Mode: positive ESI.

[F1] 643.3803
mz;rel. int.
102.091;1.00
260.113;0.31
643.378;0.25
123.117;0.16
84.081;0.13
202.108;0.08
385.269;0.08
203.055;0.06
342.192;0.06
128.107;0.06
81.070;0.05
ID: Low-mass fragments fit 123.117 C9H15+, 102.091 C5H12NO+, 84.081 C5H10N+. Ranked ion formulas (unconfirmed): C32H55N2O11+ (95% of fragment height). It comes off at 1.8 min.

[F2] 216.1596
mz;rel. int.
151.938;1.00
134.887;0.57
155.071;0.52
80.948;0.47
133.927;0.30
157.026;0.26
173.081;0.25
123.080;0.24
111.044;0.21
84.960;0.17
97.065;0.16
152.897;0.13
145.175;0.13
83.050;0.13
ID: Best ion formula, uncertain: C11H22NO3+. Much of the strong signal is not assigned to this ion. It comes off at 1.9 min.

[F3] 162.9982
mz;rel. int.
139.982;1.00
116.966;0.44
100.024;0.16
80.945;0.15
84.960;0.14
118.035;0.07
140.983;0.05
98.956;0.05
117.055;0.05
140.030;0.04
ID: Reads as inorganic or metal-containing ion. It comes off at 1.9 min.

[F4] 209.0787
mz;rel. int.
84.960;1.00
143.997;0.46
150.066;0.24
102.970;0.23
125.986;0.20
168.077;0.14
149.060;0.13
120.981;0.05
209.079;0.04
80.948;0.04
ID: The ion is C9H14NaO4+. This ion alone may not settle the call. Much of the strong signal is not assigned to this ion. It comes off at 1.9 min.

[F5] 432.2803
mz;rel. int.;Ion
89.060;1.00;C4H9O2+ from *CCOCCO
133.086;0.59;C6H13O3+ from *CCOCCOCCO
177.112;0.17;C8H17O4+ from *CCOCCOCCOCCO
415.254;0.13;C18H39O10+ loss of NH3
87.044;0.05;C4H7O2+
ID: Likely Nonaethylene glycol, OCCOCCOCCOCCOCCOCCOCCOCCOCCO (C18H38O10, [M+NH4]+). Class: Organooxygen compounds. It comes off at 1.9 min.
Chance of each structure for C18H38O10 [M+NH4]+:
Nonaethylene glycol, OCCOCCOCCOCCOCCOCCOCCOCCOCCO: 0.88
other: 0.12

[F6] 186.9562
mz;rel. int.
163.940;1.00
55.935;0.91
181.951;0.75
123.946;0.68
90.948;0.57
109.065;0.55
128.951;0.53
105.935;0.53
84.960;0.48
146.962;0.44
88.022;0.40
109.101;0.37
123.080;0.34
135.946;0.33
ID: Reads as inorganic or metal-containing ion. It comes off at 1.9 min.

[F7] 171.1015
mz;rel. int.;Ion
148.977;1.00;
111.080;0.99;C7H11O+ loss of C2H4O2
125.096;0.97;C8H13O+ loss of CH2O2
107.086;0.63;C8H11+ loss of CH2O2 + H2O
89.071;0.57;
83.086;0.52;C6H11+ loss of C3H4O3
130.967;0.50;
88.953;0.45;
153.091;0.39;C9H13O2+ loss of H2O
72.045;0.36;
93.070;0.31;C7H9+ loss of C2H6O3
69.070;0.29;C5H9+
57.034;0.28;C3H5O+
55.055;0.25;C4H7+
ID: C9H15O3+; most likely C9H14O3 as [M+H]+. No structure assigned. It comes off at 1.9 min.

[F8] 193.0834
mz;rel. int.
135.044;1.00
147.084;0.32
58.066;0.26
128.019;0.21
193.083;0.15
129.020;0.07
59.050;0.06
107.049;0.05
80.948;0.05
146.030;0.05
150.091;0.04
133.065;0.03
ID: The ion is C9H14NaO3+. This ion alone may not settle the call. It comes off at 1.9 min.

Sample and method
Source given for the study: environmental samples
Instrument: Q Exactive
Preparation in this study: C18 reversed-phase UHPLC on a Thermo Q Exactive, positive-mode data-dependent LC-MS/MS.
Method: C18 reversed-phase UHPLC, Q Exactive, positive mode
Study: EMP 500 Metabolomics
